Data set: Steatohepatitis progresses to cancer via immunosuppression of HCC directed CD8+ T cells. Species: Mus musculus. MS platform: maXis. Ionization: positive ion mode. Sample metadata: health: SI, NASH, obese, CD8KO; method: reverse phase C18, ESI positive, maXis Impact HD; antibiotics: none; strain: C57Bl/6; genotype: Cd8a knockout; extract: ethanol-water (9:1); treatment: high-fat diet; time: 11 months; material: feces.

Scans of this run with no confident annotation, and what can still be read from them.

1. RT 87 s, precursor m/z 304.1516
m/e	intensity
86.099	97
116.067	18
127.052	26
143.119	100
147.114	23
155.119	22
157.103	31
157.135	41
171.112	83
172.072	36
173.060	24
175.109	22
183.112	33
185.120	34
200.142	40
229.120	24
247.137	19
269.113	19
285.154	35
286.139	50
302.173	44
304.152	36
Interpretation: Losses from the precursor: C2H5NO2 to 229.120, C5H7NO3 to 175.109. Low-mass fragments fit 157.135 C8H17N2O+, 155.119 C8H15N2O+, 143.119 C7H15N2O+.

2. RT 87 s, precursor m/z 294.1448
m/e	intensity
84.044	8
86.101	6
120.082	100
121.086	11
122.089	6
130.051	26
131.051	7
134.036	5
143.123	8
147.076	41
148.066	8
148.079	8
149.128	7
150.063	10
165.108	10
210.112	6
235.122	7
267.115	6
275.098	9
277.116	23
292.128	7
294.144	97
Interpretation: Low-mass fragments fit 130.051 C5H8NO3+, 84.044 C4H6NO+.

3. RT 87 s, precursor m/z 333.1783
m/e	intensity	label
86.099	100
120.082	31	C8H10N+
129.067	21	C5H9N2O2+
130.050	64	C5H8NO3+
147.077	48	C5H11N2O3+
157.063	25	C9H10NaO+
166.088	31
171.078	32
171.150	27	C9H19N2O+
173.131	54
175.074	22	C9H12NaO2+
185.127	22	C7H18N2NaO2+
187.145	53	C9H19N2O2+
189.085	49	C5H14N2NaO4+
215.142	46	C13H20NaO+
216.100	33	C11H15NNaO2+
217.081	82
228.136	22	C13H19NNaO+
260.159	39
331.160	28
331.199	60
333.181	61	C16H26N2NaO4+ (precursor)
Interpretation: Best ion formula, uncertain: C16H26N2NaO4+. Estimated probability 0.53.

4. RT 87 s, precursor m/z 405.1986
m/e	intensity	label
86.098	31
118.087	11	C5H12NO2+
120.084	10
130.048	13
148.060	25
157.099	17
171.110	10
183.117	14	C14H15+
201.149	10	C11H21O3+
235.097	30	C13H15O4+
241.114	15	C6H17N4O6+
258.139	14
259.091	12
285.095	10	C11H15N3O6+•
286.142	10	C12H20N3O5+
292.114	15	C10H18N3O7+
339.214	12
357.238	12
386.194	15
387.188	23	C16H27N4O7+
403.223	19
405.199	100	C16H29N4O8+ (precursor)
Interpretation: Best ion formula, uncertain: C16H29N4O8+. Estimated probability 0.55.
Candidates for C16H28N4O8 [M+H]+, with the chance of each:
- CC(C)CC(N)C(=O)NCC(=O)NC(CO)C(=O)NC(CCC(=O)O)C(=O)O 0.22
- CC(C)CC(N)C(=O)NC(CO)C(=O)NCC(=O)NC(CCC(=O)O)C(=O)O 0.05
- none of these 0.73

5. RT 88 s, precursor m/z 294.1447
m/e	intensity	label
84.049	9
101.860	4
120.082	100	C8H10N+
123.124	6
130.052	24	C8H6N2+•
136.080	7
144.124	5
147.078	41	C5H11N2O3+
148.063	6
148.078	5
173.079	4
221.103	6
228.006	4
230.096	5
236.052	5
269.115	4
275.100	8
276.110	4
277.119	27	C14H17N2O4+
278.108	4
294.145	57	C14H20N3O4+ (precursor)
Interpretation: [M+H]+ of C14H19N3O4; a weak lead is Phe-Gln, NC(=O)CCC(NC(=O)C(N)Cc1ccccc1)C(=O)O or something close to it. Class: Carboxylic acids and derivatives. Estimated probability 0.58.
Candidates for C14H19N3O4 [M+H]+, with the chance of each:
- Phe-Gln, NC(=O)CCC(NC(=O)C(N)Cc1ccccc1)C(=O)O 0.23
- none of these 0.77

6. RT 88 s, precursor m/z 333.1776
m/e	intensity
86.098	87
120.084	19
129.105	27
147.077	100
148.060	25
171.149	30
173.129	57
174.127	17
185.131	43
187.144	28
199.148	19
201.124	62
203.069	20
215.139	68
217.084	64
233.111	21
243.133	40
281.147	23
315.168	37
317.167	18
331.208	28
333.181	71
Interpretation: Losses from the precursor: H2O to 315.168.

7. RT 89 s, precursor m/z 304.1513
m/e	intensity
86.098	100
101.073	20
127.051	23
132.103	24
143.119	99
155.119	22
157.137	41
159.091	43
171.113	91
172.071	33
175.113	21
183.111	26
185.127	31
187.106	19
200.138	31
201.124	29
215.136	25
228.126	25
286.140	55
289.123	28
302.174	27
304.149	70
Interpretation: Low-mass fragments fit 143.119 C7H15N2O+, 132.103 C6H14NO2+, 86.098 C5H12N+. Often a marker: 86.098 (leucine or isoleucine immonium); isomers are possible. Ranked ion formulas (unconfirmed): C12H22N3O6+ 0.15.

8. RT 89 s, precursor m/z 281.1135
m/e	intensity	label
99.023	4
116.072	9
120.082	100	C8H10N+
121.088	8
123.116	6
136.075	10	C8H10NO+
139.111	7
150.057	8
156.077	5
166.084	4
174.837	5
175.151	7
176.094	4
182.080	6
189.129	4
190.977	5
279.103	4
279.138	18
281.114	22	C13H17N2O5+ (precursor)
Interpretation: Ion C13H17N2O5+, likely [M+H]+ of C13H16N2O5; structure open. Class: Carboxylic acids and derivatives. Estimated probability 0.74.
Candidates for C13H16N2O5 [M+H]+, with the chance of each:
- H-phe-asp-oh, NC(Cc1ccccc1)C(=O)NC(CC(=O)O)C(=O)O 0.39
- Asp-Phe, NC(CC(=O)O)C(=O)NC(Cc1ccccc1)C(=O)O 0.11
- beta-aspartyl-phenylalanine, NC(CC(=O)NC(Cc1ccccc1)C(=O)O)C(=O)O 0.04
- none of these 0.46

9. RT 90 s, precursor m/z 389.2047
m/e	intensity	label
86.100	14
102.059	10
129.103	7	C6H13N2O+
130.049	9
147.077	100	C5H11N2O3+
148.060	9	C5H10NO4+
187.099	9	C10H11N4+
197.129	15	C10H17N2O2+
201.128	10	C14H17O+
203.141	8
204.104	9	C12H14NO2+
214.156	16	C10H20N3O2+
215.139	17	C10H19N2O3+
225.119	7	C6H17N4O5+
229.118	7	C10H17N2O4+
242.155	10
243.134	22	C11H19N2O4+
258.102	7
272.166	8
370.207	10
371.190	9
387.189	13
Interpretation: Best ion formula, uncertain: C16H29N4O7+. Estimated probability 0.58.
Candidates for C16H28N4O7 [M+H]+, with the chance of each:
- Leu-Glu-Gln, CC(C)CC(N)C(=O)NC(CCC(=O)O)C(=O)NC(CCC(N)=O)C(=O)O 0.39
- Ile-Glu-Gln, CCC(C)C(N)C(=O)NC(CCC(=O)O)C(=O)NC(CCC(N)=O)C(=O)O 0.03
- none of these 0.58

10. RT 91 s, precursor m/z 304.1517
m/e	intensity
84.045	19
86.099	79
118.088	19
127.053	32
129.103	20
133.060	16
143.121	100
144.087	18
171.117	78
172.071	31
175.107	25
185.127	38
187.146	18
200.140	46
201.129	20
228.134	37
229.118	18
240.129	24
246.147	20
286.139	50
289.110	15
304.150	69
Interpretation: Low-mass fragments fit 172.071 C6H10N3O3+, 129.103 C6H13N2O+, 84.045 C4H6NO+. Often a marker: 84.045 (glutamate or glutamine fragment); isomers are possible.

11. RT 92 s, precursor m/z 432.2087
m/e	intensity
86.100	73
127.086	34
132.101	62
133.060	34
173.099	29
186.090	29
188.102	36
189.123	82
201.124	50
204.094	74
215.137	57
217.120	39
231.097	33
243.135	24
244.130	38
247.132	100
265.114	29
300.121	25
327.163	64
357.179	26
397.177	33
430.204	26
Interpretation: Losses from the precursor: C2H5NO2 to 357.179.

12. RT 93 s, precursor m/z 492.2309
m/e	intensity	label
86.099	6
102.056	5
106.049	4
130.051	4	C5H8NO3+
152.059	4	C7H8N2O2+•
166.088	4	C9H12NO2+
171.081	6	C12H11O+
171.115	10
189.087	13
203.101	11
217.084	27	C8H13N2O5+
240.138	5	C16H18NO+
246.141	5
247.129	8
256.091	4	C5H14N5O7+
274.140	4	C11H20N3O5+
359.192	4
361.131	5
387.184	13
474.219	10	C19H32N5O9+
490.218	14
492.230	100	C19H34N5O10+ (precursor)
Interpretation: Ion C19H34N5O10+, likely [M+H]+ of C19H33N5O10; structure open. This scan alone may not settle the call. Estimated probability 0.88.

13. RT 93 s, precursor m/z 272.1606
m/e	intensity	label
84.082	4	C5H10N+
106.054	3
118.087	4	C5H12NO2+
127.088	42	C6H11N2O+
155.081	64	C7H11N2O2+
156.085	3
157.133	4	C8H17N2O+
173.093	3	C7H13N2O3+
185.132	4
215.139	22	C10H19N2O3+
216.142	5
226.158	5
254.147	4
255.135	8	C12H19N2O4+
272.161	100	C12H22N3O4+ (precursor)
Interpretation: [M+H]+ of C12H21N3O4; a weak lead is Gly-Pro-Val, CC(C)C(NC(=O)C1CCCN1C(=O)CN)C(=O)O or something close to it. Estimated probability 0.60.
Candidates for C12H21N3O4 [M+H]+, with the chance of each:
- Gly-Pro-Val, CC(C)C(NC(=O)C1CCCN1C(=O)CN)C(=O)O 0.60
- none of these 0.40

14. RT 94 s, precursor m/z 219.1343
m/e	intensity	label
84.085	7
86.097	6	C5H12N+
86.970	2
128.111	2
129.953	2
132.103	40	C6H14NO2+
133.102	2
147.109	2
148.071	2
164.060	2
172.150	3
173.128	19
174.132	2
175.056	2
175.088	2
193.097	2
201.126	6
202.113	2
217.151	2
219.134	100	C9H19N2O4+ (precursor)
Interpretation: [M+H]+ of C9H18N2O4; a weak lead is Serylleucine, CC(C)CC(NC(=O)C(N)CO)C(=O)O or something close to it. Class: Carboxylic acids and derivatives. This scan alone may not settle the call. Estimated probability 0.54.
Candidates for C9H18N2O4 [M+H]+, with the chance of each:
- Serylleucine, CC(C)CC(NC(=O)C(N)CO)C(=O)O 0.35
- CC(C)CC(NC(=O)C(O)CN)C(=O)O 0.03
- none of these 0.62

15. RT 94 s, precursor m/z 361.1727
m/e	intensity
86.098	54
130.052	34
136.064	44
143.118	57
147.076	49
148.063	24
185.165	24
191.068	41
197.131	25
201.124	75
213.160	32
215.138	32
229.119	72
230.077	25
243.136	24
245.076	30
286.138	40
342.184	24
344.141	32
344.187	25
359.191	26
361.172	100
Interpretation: Best ion formula, uncertain: C14H25N4O7+. This scan alone may not settle the call.

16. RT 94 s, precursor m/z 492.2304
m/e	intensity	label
86.099	10
102.061	5
143.120	6
171.079	7
171.114	8	C8H15N2O2+
189.087	20	C7H13N2O4+
190.091	5
203.105	25	C11H13N3O+•
217.082	27	C8H13N2O5+
235.091	11
247.131	9	C10H19N2O5+
256.092	13
258.143	7	C6H20N5O6+
274.102	6
274.136	5	C6H20N5O7+
288.119	5	C11H18N3O6+
322.124	7	C11H20N3O8+
369.172	6
387.191	7
474.217	7
490.218	30
492.230	100	C19H34N5O10+ (precursor)
Interpretation: Ion C19H34N5O10+, likely [M+H]+ of C19H33N5O10; structure open. Class: Polypeptides. This scan alone may not settle the call. Estimated probability 0.88.

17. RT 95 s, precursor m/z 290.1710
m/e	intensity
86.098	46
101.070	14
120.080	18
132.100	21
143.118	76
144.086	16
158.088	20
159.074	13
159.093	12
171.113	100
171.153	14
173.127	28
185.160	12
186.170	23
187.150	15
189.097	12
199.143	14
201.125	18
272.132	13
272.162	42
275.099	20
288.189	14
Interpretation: Losses from the precursor: H2O to 272.162.

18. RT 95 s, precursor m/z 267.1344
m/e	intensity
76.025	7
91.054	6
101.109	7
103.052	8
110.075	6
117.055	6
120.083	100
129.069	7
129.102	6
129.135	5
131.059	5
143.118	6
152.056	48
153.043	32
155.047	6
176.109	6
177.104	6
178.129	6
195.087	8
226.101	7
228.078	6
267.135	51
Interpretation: Ion C13H19N2O4+, likely [M+H]+ of C13H18N2O4; structure open. Much of the strong signal is not assigned to this ion.

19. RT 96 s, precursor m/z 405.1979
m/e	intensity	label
86.099	33
102.056	6
127.050	7	C5H7N2O2+
130.052	8	C8H6N2+•
131.082	8	C5H11N2O2+
143.117	12
145.064	10
148.060	28
171.113	13	C8H15N2O2+
217.081	18
234.105	6
235.092	34	C8H15N2O6+
258.145	18	C11H20N3O4+
286.140	7	C12H20N3O5+
287.100	7	C10H15N4O6+
288.124	7	C14H16N4O3+•
292.114	13	C10H18N3O7+
386.211	7
387.187	32	C16H27N4O7+
403.218	7
403.254	6
405.198	100	C16H29N4O8+ (precursor)
Interpretation: Best ion formula, uncertain: C16H29N4O8+. Estimated probability 0.79.
Candidates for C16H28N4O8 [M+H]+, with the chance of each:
- CC(C)CC(N)C(=O)NCC(=O)NC(CO)C(=O)NC(CCC(=O)O)C(=O)O 0.21
- CC(C)CC(N)C(=O)NC(CO)C(=O)NCC(=O)NC(CCC(=O)O)C(=O)O 0.05
- none of these 0.74

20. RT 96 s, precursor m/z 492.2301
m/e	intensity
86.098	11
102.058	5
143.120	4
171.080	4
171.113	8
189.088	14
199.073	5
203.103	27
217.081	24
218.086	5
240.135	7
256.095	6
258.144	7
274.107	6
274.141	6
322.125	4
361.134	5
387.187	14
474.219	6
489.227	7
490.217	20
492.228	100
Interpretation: Losses from the precursor: H2O to 474.219.

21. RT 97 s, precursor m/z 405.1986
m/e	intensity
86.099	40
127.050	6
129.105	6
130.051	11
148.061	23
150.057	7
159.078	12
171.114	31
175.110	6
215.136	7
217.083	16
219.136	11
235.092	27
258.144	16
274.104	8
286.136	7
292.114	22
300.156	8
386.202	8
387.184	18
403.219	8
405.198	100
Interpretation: Best ion formula, uncertain: C16H29N4O8+.

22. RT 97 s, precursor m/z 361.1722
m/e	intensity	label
86.099	100
130.052	27
136.061	39	C4H10NO4+
143.119	86
171.113	23	C8H15N2O2+
185.165	20	C10H21N2O+
191.067	66	C6H11N2O5+
201.124	64	C9H17N2O3+
202.126	18
213.162	18
214.156	18	C10H20N3O2+
215.138	28
229.119	49	C10H17N2O4+
243.135	43	C11H19N2O4+
245.072	18
247.136	18
343.160	22
344.145	18	C14H22N3O7+
344.177	22
359.193	24
359.232	19
361.171	66	C14H25N4O7+ (precursor)
Interpretation: Best ion formula, uncertain: C14H25N4O7+. Estimated probability 0.78.
